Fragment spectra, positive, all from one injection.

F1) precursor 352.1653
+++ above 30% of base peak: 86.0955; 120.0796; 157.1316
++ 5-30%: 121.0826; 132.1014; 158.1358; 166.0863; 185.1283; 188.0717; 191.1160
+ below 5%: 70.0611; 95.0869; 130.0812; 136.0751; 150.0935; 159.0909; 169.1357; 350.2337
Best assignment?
[M+H]+ of C20H21N3O3; a weak lead is H-phe-trp-oh, NC(Cc1ccccc1)C(=O)NC(Cc1c[nH]c2ccccc12)C(=O)O or something close to it. RT 3.3 min.
Annotated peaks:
- 86.0955 C5H12N+
- 120.0796 C8H10N+
- 132.1014 C6H14NO2+
- 136.0751 C8H10NO+
- 159.0909 C10H11N2+
- 166.0863 C9H12NO2+
- 191.1160 C11H15N2O+
Ranked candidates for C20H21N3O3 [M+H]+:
- 0.42 H-phe-trp-oh, NC(Cc1ccccc1)C(=O)NC(Cc1c[nH]c2ccccc12)C(=O)O
- 0.58 something else

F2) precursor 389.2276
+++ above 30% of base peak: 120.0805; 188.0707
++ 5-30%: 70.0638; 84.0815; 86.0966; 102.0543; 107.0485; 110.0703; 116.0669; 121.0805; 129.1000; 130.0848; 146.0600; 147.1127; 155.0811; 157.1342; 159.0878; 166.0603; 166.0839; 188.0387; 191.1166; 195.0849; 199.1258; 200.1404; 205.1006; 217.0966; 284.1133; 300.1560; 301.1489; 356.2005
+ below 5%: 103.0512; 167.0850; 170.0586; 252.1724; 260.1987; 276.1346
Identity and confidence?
Small ions: 120.0805 C8H10N+, 102.0543 C4H8NO2+, 86.0966 C5H12N+, 84.0815 C5H10N+, 70.0638 C4H8N+. Commonly read as 120.0805 (phenylalanine immonium), though other structures fit. No confident formula. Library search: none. RT 3.3 min.

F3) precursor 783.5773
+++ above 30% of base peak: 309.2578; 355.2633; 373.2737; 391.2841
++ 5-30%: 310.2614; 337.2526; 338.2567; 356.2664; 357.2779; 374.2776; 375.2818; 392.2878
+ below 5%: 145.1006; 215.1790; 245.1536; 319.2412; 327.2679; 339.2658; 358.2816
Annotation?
Ion formula probably C48H79O8+. A better scan would help confirm this. RT 5.6 min.
Annotated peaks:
- 309.2578 C23H33+
- 337.2526 C24H33O+
- 355.2633 C24H35O2+
- 357.2779 C24H37O2+
- 373.2737 C24H37O3+
- 391.2841 C24H39O4+

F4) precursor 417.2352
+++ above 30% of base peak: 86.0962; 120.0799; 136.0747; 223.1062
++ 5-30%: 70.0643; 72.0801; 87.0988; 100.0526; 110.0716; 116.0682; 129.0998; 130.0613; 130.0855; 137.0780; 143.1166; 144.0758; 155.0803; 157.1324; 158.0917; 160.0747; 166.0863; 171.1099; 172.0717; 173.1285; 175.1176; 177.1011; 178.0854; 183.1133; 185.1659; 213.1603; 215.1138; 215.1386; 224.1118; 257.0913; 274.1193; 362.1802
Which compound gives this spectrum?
Small ions: 120.0799 C8H10N+, 86.0962 C5H12N+, 72.0801 C4H10N+, 70.0643 C4H8N+. Commonly read as 120.0799 (phenylalanine immonium), 86.0962 (leucine or isoleucine immonium), though other structures fit. No confident formula. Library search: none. RT 2.9 min.

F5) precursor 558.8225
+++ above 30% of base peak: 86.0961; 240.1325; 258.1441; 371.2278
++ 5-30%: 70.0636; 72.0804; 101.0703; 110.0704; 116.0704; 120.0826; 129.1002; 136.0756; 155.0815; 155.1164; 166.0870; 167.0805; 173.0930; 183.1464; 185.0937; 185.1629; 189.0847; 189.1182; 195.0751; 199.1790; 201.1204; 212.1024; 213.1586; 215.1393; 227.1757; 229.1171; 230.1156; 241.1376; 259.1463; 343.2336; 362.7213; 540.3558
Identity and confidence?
Small ions: 136.0756 C8H10NO+, 116.0704 C5H10NO2+, 101.0703 C4H9N2O+, 86.0961 C5H12N+, 72.0804 C4H10N+, 70.0636 C4H8N+. Commonly read as 136.0756 (tyrosine immonium), 86.0961 (leucine or isoleucine immonium), 70.0636 (proline immonium), though other structures fit. No confident formula. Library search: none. RT 3.3 min.

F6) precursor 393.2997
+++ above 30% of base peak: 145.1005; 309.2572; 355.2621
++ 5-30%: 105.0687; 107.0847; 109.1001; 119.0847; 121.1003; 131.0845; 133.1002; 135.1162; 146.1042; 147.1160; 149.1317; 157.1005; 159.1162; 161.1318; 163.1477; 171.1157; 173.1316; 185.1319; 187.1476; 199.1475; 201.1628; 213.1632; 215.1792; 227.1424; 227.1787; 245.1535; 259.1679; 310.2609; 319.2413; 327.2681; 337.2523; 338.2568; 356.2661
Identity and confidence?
[M+H]+ of C24H40O4; a weak lead is Deoxycholic acid, CC(CCC(=O)O)C1CCC2C3CCC4CC(O)CCC4(C)C3CC(O)C12C or something close to it. RT 5.6 min.
Annotated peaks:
- 105.0687 C8H9+
- 107.0847 C8H11+
- 109.1001 C8H13+
- 119.0847 C9H11+
- 121.1003 C9H13+
- 131.0845 C10H11+
- 133.1002 C10H13+
- 135.1162 C10H15+
- 145.1005 C11H13+
- 147.1160 C11H15+
- 149.1317 C11H17+
- 157.1005 C12H13+
- 159.1162 C12H15+
- 161.1318 C12H17+
- 163.1477 C12H19+
- 171.1157 C13H15+
- 173.1316 C13H17+
- 185.1319 C14H17+
- 187.1476 C14H19+
- 199.1475 C15H19+
- 201.1628 C15H21+
- 213.1632 C16H21+
- 215.1792 C16H23+
- 309.2572 C23H33+ (loss of CH8O4)
- 327.2681 C23H35O+ (loss of CH6O3)
Ranked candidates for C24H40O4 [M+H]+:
- 0.16 Deoxycholic acid, CC(CCC(=O)O)C1CCC2C3CCC4CC(O)CCC4(C)C3CC(O)C12C
- 0.04 Isodeoxycholic acid, CC(CCC(=O)O)C1CCC2C3C(O)CC4CCCCC4(C)C3CC(O)C12C
- 0.80 something else

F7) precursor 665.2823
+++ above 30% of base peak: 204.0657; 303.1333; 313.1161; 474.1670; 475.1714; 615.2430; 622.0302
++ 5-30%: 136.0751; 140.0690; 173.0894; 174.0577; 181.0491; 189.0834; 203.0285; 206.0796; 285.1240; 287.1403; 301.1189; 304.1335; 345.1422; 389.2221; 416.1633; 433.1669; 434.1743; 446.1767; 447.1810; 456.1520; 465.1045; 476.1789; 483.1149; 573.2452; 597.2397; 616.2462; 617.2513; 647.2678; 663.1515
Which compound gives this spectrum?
C34H41N4O10+; most likely C34H40N4O10 as [M+H]+. No structure assigned. Likely class: Tetrapyrroles and derivatives. A better scan would help confirm this. RT 3.7 min.
Annotated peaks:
- 136.0751 C8H10NO+
- 140.0690 C7H10NO2+
- 203.0285 C6H7N2O6+
- 204.0657 C11H10NO3+
- 206.0796 C11H12NO3+
- 287.1403 C21H19O+
- 303.1333 C16H19N2O4+
- 313.1161 C17H17N2O4+
- 345.1422 C18H21N2O5+
- 416.1633 C17H26N3O9+
- 434.1743 C17H28N3O10+
- 456.1520 C26H22N3O5+
- 465.1045 C22H17N4O8+
- 476.1789 C26H26N3O6+
- 483.1149 C22H19N4O9+
- 597.2397 C31H37N2O10+ (loss of C3H4N2)
- 615.2430 C33H35N4O8+ (loss of CH6O2)
- 647.2678 C34H39N4O9+ (loss of H2O)

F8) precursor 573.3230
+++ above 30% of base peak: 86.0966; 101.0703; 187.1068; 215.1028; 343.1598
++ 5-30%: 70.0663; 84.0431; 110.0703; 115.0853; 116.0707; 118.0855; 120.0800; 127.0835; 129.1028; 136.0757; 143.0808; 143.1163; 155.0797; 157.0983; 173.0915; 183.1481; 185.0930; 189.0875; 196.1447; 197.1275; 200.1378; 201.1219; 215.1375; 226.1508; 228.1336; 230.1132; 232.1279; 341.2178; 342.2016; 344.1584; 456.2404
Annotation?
C25H45N6O9+; most likely C25H44N6O9 as [M+H]+. No structure assigned. Likely class: Carboxylic acids and derivatives. RT 3.2 min.
Annotated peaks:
- 84.0431 C4H6NO+
- 86.0966 C5H12N+
- 101.0703 C4H9N2O+
- 110.0703 C5H8N3+
- 115.0853 C5H11N2O+
- 116.0707 C5H10NO2+
- 118.0855 C5H12NO2+
- 120.0800 C8H10N+
- 129.1028 C6H13N2O+
- 136.0757 C8H10NO+
- 143.0808 C6H11N2O2+
- 143.1163 C7H15N2O+
- 155.0797 C7H11N2O2+
- 173.0915 C7H13N2O3+
- 183.1481 C10H19N2O+
- 185.0930 C11H11N3+•
- 187.1068 C8H15N2O3+
- 189.0875 C8H9N6+
- 197.1275 C10H17N2O2+
- 200.1378 C9H18N3O2+
- 201.1219 C9H17N2O3+
- 215.1375 C10H19N2O3+
- 226.1508 C6H20N5O4+
- 228.1336 C10H18N3O3+
- 230.1132 C9H16N3O4+
- 232.1279 C9H18N3O4+
- 342.2016 C16H28N3O5+
- 343.1598 C14H23N4O6+
- 344.1584 C15H24N2O7+•
- 456.2404 C20H34N5O7+
Ranked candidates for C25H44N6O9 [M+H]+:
- 0.07 CC(C)CC(NC(=O)C(CCC(N)=O)NC(=O)C(NC(=O)C(N)CC(=O)O)C(C)C)C(=O)NC(C(=O)O)C(C)C (in silico)
- 0.04 CCC(C)C(NC(=O)C(CCC(N)=O)NC(=O)C(NC(=O)C(N)CC(=O)O)C(C)C)C(=O)NC(C(=O)O)C(C)C (in silico)
- 0.89 something else

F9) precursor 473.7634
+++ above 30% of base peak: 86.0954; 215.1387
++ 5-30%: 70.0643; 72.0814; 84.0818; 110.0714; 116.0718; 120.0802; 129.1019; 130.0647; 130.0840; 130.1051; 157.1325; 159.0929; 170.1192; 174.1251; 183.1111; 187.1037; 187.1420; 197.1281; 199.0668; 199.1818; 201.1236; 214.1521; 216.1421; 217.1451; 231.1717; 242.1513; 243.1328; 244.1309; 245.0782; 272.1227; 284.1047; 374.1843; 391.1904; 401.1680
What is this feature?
Small ions: 130.0647 C9H8N+, 120.0802 C8H10N+, 86.0954 C5H12N+, 72.0814 C4H10N+, 70.0643 C4H8N+. Commonly read as 120.0802 (phenylalanine immonium), 86.0954 (leucine or isoleucine immonium), though other structures fit. No confident formula. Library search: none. RT 3.4 min.

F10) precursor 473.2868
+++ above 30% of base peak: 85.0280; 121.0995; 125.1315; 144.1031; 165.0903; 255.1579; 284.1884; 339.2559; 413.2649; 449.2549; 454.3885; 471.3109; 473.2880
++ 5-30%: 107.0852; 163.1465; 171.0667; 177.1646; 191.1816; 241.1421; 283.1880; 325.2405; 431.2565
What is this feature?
Ion formula probably C26H42NaO6+. A better scan would help confirm this. RT 5.9 min.
Annotated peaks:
- 85.0280 C4H5O2+
- 107.0852 C8H11+
- 121.0995 C9H13+
- 125.1315 C9H17+
- 163.1465 C12H19+
- 165.0903 C10H13O2+
- 241.1421 C13H21O4+
- 255.1579 C14H23O4+
- 413.2649 C24H38NaO4+ (loss of C2H4O2)
- 473.2880 precursor

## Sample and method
Sample origin: Acinonyx jubatus
Instrument: maXis
Preparation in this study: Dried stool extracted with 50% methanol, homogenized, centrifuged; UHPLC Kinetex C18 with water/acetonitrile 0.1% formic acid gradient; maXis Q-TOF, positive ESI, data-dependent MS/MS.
Health: healthy
Material: feces
Treatment: Special Beef diet
Study: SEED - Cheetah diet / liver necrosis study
